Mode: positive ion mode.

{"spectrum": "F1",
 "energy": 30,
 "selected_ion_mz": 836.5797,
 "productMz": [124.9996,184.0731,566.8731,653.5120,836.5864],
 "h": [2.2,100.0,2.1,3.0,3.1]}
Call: Ion C47H83NO9P+, likely [M+H]+ of C47H82NO9P; structure open. Estimated probability 0.72. Elutes at 8.6 min.

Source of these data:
Organism: Caenorhabditis elegans
Instrument: Thermo Orbitrap ID-X Tribrid
Time: day 1 adult
Method: positive mode lipidomics, C18
Medium: NGM plates with OP50, 51 mM NaCl
Material: whole worms (day 1 adults)
Genotype: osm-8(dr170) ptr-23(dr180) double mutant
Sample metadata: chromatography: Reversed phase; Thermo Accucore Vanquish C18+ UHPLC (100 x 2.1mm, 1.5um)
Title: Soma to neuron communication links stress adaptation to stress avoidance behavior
